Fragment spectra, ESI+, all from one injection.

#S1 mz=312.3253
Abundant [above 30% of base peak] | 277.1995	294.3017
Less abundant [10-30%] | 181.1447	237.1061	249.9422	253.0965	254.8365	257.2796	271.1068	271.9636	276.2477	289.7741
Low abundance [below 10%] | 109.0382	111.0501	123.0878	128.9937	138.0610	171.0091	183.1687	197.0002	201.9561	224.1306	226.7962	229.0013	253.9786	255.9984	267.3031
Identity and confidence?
Tentative composition C20H42NO+. A better scan would help confirm this. Some main peaks are unassigned, so the spectrum may be mixed. Eluted at 109 s.

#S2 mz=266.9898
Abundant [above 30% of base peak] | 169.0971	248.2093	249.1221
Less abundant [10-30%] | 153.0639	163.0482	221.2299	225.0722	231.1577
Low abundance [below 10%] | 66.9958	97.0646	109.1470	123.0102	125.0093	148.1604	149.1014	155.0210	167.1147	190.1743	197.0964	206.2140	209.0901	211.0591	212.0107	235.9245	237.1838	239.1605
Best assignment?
No confident formula. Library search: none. Eluted at 110 s.

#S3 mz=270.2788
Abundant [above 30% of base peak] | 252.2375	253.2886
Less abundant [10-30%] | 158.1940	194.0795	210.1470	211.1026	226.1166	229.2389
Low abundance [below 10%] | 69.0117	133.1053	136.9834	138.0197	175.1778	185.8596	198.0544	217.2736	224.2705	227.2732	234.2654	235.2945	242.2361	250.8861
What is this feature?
Tentative composition C17H36NO+. A better scan would help confirm this. Some main peaks are unassigned, so the spectrum may be mixed. Eluted at 114 s.

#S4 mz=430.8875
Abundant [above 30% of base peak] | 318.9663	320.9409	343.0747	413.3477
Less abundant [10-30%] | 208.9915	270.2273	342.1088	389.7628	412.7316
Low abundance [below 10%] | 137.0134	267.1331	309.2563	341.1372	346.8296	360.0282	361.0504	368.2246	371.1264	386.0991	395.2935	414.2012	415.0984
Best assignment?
Reads as inorganic or metal-containing ion. A better scan would help confirm this. Eluted at 117 s.

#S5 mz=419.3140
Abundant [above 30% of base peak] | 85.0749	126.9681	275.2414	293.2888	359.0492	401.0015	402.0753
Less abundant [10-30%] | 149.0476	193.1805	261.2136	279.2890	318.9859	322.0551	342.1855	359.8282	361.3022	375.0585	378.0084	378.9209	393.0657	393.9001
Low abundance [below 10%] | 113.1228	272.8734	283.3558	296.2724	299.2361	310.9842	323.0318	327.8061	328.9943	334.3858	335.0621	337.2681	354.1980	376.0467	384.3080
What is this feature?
Tentative composition C26H43O4+. Some main peaks are unassigned, so the spectrum may be mixed. Eluted at 118 s.

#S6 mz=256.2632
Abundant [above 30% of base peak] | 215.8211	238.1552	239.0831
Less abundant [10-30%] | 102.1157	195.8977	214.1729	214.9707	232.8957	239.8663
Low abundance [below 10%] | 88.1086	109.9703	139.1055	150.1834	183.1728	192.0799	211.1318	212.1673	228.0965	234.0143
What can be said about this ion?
Tentative composition C16H34NO+. A better scan would help confirm this. Some main peaks are unassigned, so the spectrum may be mixed. Eluted at 128 s.

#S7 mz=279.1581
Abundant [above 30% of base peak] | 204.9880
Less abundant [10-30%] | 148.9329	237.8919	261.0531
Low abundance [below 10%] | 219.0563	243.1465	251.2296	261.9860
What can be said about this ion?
Tentative composition C16H23O4+. A better scan would help confirm this. Some main peaks are unassigned, so the spectrum may be mixed. Eluted at 133 s.

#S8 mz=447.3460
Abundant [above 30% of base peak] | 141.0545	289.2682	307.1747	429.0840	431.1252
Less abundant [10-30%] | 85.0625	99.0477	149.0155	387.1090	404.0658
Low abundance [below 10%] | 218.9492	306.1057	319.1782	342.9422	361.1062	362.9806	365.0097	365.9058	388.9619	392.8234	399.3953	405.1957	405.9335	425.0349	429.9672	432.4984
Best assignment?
Tentative composition C28H47O4+. A better scan would help confirm this. Some main peaks are unassigned, so the spectrum may be mixed. Eluted at 134 s.

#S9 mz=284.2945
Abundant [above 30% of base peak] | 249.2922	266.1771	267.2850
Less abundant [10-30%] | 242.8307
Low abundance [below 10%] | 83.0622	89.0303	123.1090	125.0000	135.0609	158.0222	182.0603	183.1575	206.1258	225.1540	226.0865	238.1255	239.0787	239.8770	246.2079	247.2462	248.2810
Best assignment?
Tentative composition C18H38NO+. A better scan would help confirm this. Some main peaks are unassigned, so the spectrum may be mixed. Eluted at 135 s.

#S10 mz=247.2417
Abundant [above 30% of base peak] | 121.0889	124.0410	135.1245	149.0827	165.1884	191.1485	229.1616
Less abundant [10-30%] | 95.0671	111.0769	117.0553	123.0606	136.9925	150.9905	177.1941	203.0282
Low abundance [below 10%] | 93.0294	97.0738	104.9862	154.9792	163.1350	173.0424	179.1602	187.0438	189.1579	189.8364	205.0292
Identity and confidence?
Tentative composition C18H31+. May be an in-source fragment. Some main peaks are unassigned, so the spectrum may be mixed. Eluted at 137 s.

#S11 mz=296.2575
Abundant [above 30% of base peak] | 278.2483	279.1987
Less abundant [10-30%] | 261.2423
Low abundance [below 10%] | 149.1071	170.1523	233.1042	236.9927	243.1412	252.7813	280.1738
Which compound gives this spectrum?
Tentative composition C18H34NO2+. Some main peaks are unassigned, so the spectrum may be mixed. Eluted at 138 s.

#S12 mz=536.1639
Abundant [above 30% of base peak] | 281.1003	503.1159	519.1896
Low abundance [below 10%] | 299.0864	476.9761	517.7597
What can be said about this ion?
Reads as siloxane background ion. A better scan would help confirm this. Eluted at 142 s.

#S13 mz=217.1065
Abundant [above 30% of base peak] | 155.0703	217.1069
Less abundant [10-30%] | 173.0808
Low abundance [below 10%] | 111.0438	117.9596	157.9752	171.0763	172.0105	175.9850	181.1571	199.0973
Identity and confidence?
Tentative formulas, best first: C10H17O5+ (56% of fragment height). The first would be C10H16O5 as [M+H]+. Assuming C10H17O5+: main product ions: 199.0973 C10H15O4+, 173.0808 C8H13O4+, 155.0703 C8H11O3+, 111.0438 C6H7O2+. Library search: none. Eluted at 144 s.

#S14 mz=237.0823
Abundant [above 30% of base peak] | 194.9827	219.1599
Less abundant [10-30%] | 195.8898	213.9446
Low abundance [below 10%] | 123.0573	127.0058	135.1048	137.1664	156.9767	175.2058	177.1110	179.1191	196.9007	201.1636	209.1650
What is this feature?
Probably not a sample metabolite as such: calcium adduct ion, CaC8H21O3S+. A better scan would help confirm this. Eluted at 154 s.

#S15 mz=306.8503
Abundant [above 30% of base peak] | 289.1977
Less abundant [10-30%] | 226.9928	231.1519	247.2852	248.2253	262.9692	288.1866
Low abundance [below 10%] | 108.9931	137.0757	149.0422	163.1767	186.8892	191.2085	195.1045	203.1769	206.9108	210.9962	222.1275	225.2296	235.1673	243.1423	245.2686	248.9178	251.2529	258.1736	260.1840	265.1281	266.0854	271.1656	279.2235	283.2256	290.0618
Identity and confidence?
Reads as inorganic or metal-containing ion. A better scan would help confirm this. Eluted at 156 s.

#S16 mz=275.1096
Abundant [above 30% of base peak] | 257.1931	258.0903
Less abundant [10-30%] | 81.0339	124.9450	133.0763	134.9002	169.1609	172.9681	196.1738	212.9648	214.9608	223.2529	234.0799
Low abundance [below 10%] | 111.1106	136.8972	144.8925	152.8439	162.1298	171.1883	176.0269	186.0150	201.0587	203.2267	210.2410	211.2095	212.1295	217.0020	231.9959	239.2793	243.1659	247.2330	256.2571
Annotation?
Low-mass fragments fit 81.0339 C5H5O+. No confident formula. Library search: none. Eluted at 161 s.

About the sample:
Organism: Homo sapiens
MS platform: LTQ Orbitrap Velos
Material: Calu-3 2B4 cells
Treatment: MERS-CoV delta16 mutant infection
Method: lipidomics, positive mode
Time: 12 hours
Data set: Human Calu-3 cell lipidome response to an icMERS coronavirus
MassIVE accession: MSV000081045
